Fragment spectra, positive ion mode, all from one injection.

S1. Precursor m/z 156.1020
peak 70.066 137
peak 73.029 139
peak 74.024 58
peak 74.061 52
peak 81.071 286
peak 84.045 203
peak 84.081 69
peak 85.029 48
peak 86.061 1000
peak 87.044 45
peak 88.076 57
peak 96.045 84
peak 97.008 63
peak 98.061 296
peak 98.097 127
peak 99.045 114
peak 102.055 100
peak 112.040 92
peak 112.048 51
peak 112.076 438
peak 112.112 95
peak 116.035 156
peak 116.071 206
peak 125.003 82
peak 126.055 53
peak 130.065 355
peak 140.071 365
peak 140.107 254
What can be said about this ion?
Ion C8H14NO2+, likely [M+H]+ of C8H13NO2; structure open. Confidence 0.77. Elutes at 303 s.
Annotated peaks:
  70.066 = C4H8N+ (loss of C4H6O2)
  73.029 = C3H5O2+ (loss of C5H9N)
  74.024 = C2H4NO2+ (loss of C6H10)
  74.061 = C3H8NO+ (loss of C5H6O)
  81.071 = C6H9+ (loss of C2H5NO2)
  84.045 = C4H6NO+ (loss of C4H8O)
  84.081 = C5H10N+ (loss of C3H4O2)
  85.029 = C4H5O2+ (loss of C4H9N)
  86.061 = C4H8NO+ (loss of C4H6O)
  87.044 = C4H7O2+ (loss of C4H7N)
  88.076 = C4H10NO+ (loss of C4H4O)
  96.045 = C5H6NO+ (loss of C3H8O)
  98.061 = C5H8NO+ (loss of C3H6O)
  98.097 = C6H12N+ (loss of C2H2O2)
  99.045 = C5H7O2+ (loss of C3H7N)
  102.055 = C4H8NO2+ (loss of C4H6)
  112.040 = C5H6NO2+ (loss of C3H8)
  112.076 = C6H10NO+ (loss of C2H4O)
  112.112 = C7H14N+ (loss of CO2)
  116.071 = C5H10NO2+ (loss of C3H4)
  126.055 = C6H8NO2+ (loss of C2H6)
  140.071 = C7H10NO2+ (loss of CH4)

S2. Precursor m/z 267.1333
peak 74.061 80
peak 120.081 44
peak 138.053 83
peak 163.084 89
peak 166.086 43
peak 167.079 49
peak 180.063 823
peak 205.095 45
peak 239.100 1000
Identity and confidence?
The ion is C13H19N2O4+. Much of the strong signal is not assigned to this ion. Elutes at 406 s.

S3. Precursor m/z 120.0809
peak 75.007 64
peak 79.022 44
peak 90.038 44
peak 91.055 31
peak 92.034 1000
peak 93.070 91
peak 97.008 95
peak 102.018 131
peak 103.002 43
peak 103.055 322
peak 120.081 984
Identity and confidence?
The ion is C8H10N+. This scan alone may not settle the call. Elutes at 258 s.

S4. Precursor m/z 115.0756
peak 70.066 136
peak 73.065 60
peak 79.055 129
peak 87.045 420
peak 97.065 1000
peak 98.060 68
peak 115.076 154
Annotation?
Losses from the precursor: H2O to 97.065, C2H4 to 87.045, 2 H2O to 79.055. Low-mass fragments fit 97.065 C6H9O+, 87.045 C4H7O2+. No confident formula. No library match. Elutes at 349 s.

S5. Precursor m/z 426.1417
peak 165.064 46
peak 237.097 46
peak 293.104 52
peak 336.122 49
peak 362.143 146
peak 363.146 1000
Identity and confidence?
Ranked ion formulas (unconfirmed): C14H31NNaO8P2+, score 0.28. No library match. Elutes at 288 s.

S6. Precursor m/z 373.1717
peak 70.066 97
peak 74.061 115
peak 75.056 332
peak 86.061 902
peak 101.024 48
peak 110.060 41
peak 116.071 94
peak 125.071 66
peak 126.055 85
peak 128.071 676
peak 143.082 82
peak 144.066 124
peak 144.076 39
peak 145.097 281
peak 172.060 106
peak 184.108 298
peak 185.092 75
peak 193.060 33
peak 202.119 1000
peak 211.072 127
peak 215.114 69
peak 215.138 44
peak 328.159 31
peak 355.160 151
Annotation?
Tentative composition C15H25N4O7+. Confidence 0.59. Elutes at 316 s.
Annotated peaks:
  70.066 = C4H8N+
  74.061 = C3H8NO+
  75.056 = C2H7N2O+
  86.061 = C4H8NO+
  101.024 = C4H5O3+
  110.060 = C6H8NO+
  116.071 = C5H10NO2+
  125.071 = C6H9N2O+
  126.055 = C6H8NO2+
  128.071 = C6H10NO2+
  143.082 = C6H11N2O2+
  144.066 = C6H10NO3+
  145.097 = C6H13N2O2+
  172.060 = C7H10NO4+
  184.108 = C8H14N3O2+
  185.092 = C8H13N2O3+
  202.119 = C8H16N3O3+
  211.072 = C9H11N2O4+
  215.114 = C8H15N4O3+

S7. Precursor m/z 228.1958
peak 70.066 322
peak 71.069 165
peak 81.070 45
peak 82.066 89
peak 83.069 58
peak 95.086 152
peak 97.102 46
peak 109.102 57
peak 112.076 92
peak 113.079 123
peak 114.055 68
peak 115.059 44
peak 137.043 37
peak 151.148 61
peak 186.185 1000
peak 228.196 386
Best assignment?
Tentative composition C13H26NO2+. The call may need more than this one scan. Confidence 0.69. Elutes at 398 s.
Annotated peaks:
  70.066 = C4H8N+
  81.070 = C6H9+
  82.066 = C5H8N+
  95.086 = C7H11+
  97.102 = C7H13+
  109.102 = C8H13+
  112.076 = C6H10NO+
  114.055 = C5H8NO2+
  151.148 = C11H19+ (loss of C2H7NO2)
  186.185 = C11H24NO+ (loss of C2H2O)
  228.196 = C13H26NO2+ (precursor)
Chance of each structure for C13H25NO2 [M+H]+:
  0.09 N-(9-methyl-8-oxodecyl)acetamide, CC(=O)NCCCCCCCC(=O)C(C)C
  0.08 N-(10-oxoundecyl)acetamide, CC(=O)CCCCCCCCCNC(C)=O
  0.07 CCCC(O)CC1CCCC(CC(C)=O)N1
  0.03 N-(8-oxoundecyl)acetamide, CCCC(=O)CCCCCCCNC(C)=O
  0.73 not listed

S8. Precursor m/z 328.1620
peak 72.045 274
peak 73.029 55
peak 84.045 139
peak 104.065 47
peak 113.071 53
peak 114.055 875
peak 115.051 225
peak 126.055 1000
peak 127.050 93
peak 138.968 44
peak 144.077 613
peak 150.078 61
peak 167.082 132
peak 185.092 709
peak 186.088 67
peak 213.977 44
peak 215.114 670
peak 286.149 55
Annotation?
Low-mass fragments fit 167.082 C8H11N2O2+, 144.077 C5H10N3O2+, 127.050 C5H7N2O2+, 126.055 C6H8NO2+, 115.051 C4H7N2O2+, 114.055 C5H8NO2+, 113.071 C5H9N2O+, 84.045 C4H6NO+. No confident formula. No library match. Elutes at 298 s.

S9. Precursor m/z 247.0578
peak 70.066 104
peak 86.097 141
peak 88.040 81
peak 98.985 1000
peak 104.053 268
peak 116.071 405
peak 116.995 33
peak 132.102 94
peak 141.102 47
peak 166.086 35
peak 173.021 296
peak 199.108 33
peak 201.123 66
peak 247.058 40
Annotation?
Low-mass fragments fit 116.071 C5H10NO2+, 88.040 C3H6NO2+, 86.097 C5H12N+. No confident formula. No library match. Elutes at 269 s.

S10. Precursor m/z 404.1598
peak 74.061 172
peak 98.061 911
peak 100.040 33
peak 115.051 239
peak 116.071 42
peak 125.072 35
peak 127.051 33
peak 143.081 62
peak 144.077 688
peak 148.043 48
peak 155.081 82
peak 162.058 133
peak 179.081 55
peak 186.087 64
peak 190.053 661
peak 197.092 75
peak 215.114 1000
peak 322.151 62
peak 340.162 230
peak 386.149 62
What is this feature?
Low-mass fragments fit 144.077 C5H10N3O2+, 143.081 C6H11N2O2+, 115.051 C4H7N2O2+, 98.061 C5H8NO+. Ranked ion formulas (unconfirmed): C15H26N5O6S+, score 0.44. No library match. Elutes at 290 s.

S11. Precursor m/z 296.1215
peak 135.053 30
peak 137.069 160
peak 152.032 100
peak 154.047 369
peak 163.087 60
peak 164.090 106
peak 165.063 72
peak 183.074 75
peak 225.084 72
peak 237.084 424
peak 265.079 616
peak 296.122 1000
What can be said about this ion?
Ion C11H19N3NaO5+, likely [M+Na]+ of C11H19N3O5; structure open. Confidence 0.84. Elutes at 279 s.
Annotated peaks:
  135.053 = C5H8N2NaO+
  137.069 = C5H10N2NaO+
  152.032 = C5H7NNaO3+
  154.047 = C5H9NNaO3+
  163.087 = C9H11N2O+
  165.063 = C6H10N2NaO2+
  183.074 = C6H12N2NaO3+
  225.084 = C8H14N2NaO4+ (loss of C3H5NO)
  237.084 = C9H14N2NaO4+ (loss of C2H5NO)
  265.079 = C10H14N2NaO5+ (loss of CH5N)
  296.122 = C11H19N3NaO5+ (precursor)

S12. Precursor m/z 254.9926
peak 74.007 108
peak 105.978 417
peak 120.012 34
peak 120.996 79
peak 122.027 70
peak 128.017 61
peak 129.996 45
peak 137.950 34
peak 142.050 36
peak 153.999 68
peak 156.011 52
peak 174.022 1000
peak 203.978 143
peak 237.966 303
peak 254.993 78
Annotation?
Ion C6H11N2O3S3+, likely [M+H]+ of C6H10N2O3S3; structure open. Confidence 0.72. Elutes at 283 s.
Annotated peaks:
  74.007 = C2H4NS+
  105.978 = C2H4NS2+
  120.996 = C3H5O3S+
  122.027 = C3H8NO2S+
  128.017 = C5H6NOS+
  129.996 = C4H4NO2S+
  153.999 = C3H8NO2S2+
  156.011 = C6H6NO2S+ (loss of H5NOS2)
  174.022 = C6H8NO3S+ (loss of H3NS2)
  203.978 = C6H6NO3S2+ (loss of H5NS)
  237.966 = C6H8NO3S3+ (loss of NH3)
  254.993 = C6H11N2O3S3+ (precursor)
Chance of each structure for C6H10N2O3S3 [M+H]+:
  0.11 NC1CSSSCC(C(=O)O)NC1=O (in silico)
  0.89 not listed

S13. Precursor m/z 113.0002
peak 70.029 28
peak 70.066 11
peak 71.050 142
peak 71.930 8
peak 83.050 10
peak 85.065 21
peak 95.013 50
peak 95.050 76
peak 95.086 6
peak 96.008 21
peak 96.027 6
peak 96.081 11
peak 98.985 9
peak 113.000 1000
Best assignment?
No confident formula. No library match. Elutes at 311 s.

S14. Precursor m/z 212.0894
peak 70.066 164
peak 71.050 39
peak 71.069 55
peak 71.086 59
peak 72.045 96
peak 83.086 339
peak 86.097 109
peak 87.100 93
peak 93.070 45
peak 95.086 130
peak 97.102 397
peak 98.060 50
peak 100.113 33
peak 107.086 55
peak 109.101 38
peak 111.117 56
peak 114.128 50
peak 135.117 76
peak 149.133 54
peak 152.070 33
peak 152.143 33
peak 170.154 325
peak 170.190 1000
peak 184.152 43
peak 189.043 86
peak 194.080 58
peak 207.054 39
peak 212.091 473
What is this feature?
Tentative composition C8H15NNaO4+. Another ion of the same compound would help confirm this. Elutes at 398 s.

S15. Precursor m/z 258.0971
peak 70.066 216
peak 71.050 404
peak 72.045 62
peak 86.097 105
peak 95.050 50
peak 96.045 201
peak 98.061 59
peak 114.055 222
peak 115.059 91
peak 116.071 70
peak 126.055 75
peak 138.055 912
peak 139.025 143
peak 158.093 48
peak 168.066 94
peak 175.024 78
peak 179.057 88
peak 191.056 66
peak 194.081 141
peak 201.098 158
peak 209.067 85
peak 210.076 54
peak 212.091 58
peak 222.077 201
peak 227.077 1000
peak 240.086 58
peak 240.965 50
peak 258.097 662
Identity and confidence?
Tentative composition C11H16NO6+. This scan alone may not settle the call. Confidence 0.88. Elutes at 283 s.
Annotated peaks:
  70.066 = C4H8N+
  71.050 = C4H7O+
  72.045 = C3H6NO+
  86.097 = C5H12N+
  95.050 = C6H7O+
  96.045 = C5H6NO+
  98.061 = C5H8NO+
  114.055 = C5H8NO2+
  116.071 = C5H10NO2+
  126.055 = C6H8NO2+
  138.055 = C7H8NO2+
  168.066 = C8H10NO3+ (loss of C3H6O3)
  175.024 = C6H7O6+ (loss of C5H9N)
  194.081 = C10H12NO3+ (loss of CH2O2 + H2O)
  210.076 = C10H12NO4+ (loss of CH4O2)
  212.091 = C10H14NO4+ (loss of CH2O2)
  222.077 = C11H12NO4+ (loss of 2 H2O)
  240.086 = C11H14NO5+ (loss of H2O)
  258.097 = C11H16NO6+ (precursor)

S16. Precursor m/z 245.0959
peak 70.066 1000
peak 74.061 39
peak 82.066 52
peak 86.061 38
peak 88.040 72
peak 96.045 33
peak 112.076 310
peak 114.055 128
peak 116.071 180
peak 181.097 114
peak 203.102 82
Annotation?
Tentative composition C10H17N2O3S+. Likely class: Carboxylic acids and derivatives. Confidence 0.76. Elutes at 348 s.
Annotated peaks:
  70.066 = C4H8N+
  82.066 = C5H8N+
  88.040 = C3H6NO2+
  112.076 = C6H10NO+
  114.055 = C5H8NO2+
  116.071 = C5H10NO2+
  181.097 = C9H13N2O2+ (loss of CH4OS)
Chance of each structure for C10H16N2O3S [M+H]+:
  0.11 Cyclo(L-Pro-OMet), C[S+]([O-])CCC1NC(=O)C2CCCN2C1=O
  0.89 not listed

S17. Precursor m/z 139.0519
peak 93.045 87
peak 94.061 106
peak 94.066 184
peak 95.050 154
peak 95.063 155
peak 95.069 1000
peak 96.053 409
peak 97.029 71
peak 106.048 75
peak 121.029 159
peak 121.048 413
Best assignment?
Losses from the precursor: CO2 to 95.063. Low-mass fragments fit 97.029 C5H5O2+, 95.050 C6H7O+, 93.045 C5H5N2+. No confident formula. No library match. Elutes at 426 s.

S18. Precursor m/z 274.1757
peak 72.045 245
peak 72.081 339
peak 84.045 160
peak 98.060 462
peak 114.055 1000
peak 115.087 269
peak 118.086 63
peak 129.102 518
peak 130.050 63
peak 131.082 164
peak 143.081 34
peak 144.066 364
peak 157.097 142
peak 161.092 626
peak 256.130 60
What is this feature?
Ion C12H24N3O4+, likely [M+H]+ of C12H23N3O4; structure open. This scan alone may not settle the call. Confidence 0.87. Elutes at 314 s.
Annotated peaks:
  72.045 = C3H6NO+
  72.081 = C4H10N+
  84.045 = C4H6NO+
  98.060 = C5H8NO+
  114.055 = C5H8NO2+
  115.087 = C5H11N2O+
  118.086 = C5H12NO2+
  129.102 = C6H13N2O+
  130.050 = C5H8NO3+
  131.082 = C5H11N2O2+
  144.066 = C6H10NO3+
  157.097 = C7H13N2O2+
  161.092 = C6H13N2O3+
Chance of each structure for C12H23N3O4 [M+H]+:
  0.37 Gly-Val-Val, CC(C)C(NC(=O)C(NC(=O)CN)C(C)C)C(=O)O
  0.04 Val-Gly-Val, CC(C)C(N)C(=O)NCC(=O)NC(C(=O)O)C(C)C
  0.59 not listed

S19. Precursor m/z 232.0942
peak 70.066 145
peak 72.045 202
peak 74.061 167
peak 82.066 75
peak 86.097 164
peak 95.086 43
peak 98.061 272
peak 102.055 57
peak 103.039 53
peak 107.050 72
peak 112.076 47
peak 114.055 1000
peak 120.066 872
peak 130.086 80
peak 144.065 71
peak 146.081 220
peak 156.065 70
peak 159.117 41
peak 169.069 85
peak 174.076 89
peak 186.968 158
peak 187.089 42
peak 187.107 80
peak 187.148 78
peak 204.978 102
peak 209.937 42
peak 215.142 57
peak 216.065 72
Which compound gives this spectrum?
Tentative composition C11H15NNaO3+. Another ion of the same compound would help confirm this. Confidence 0.82. Elutes at 286 s.
Annotated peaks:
  70.066 = C4H8N+
  72.045 = C3H6NO+
  74.061 = C3H8NO+
  82.066 = C5H8N+
  86.097 = C5H12N+
  95.086 = C7H11+
  98.061 = C5H8NO+
  102.055 = C4H8NO2+
  103.039 = C4H7O3+
  107.050 = C7H7O+
  112.076 = C6H10NO+
  114.055 = C5H8NO2+
  120.066 = C4H10NO3+
  130.086 = C6H12NO2+
  144.065 = C6H10NO3+ (loss of C5H5Na)
  146.081 = C6H12NO3+ (loss of C5H3Na)
  156.065 = C7H10NO3+ (loss of C4H5Na)

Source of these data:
Source: Streptomyces scabies
Acquired on: Q Exactive
Extract: methanol
Medium: OBA
Genotype: knockout
Data set: Comparative genomics metabolomics analysis of Streptomyces species
Tags: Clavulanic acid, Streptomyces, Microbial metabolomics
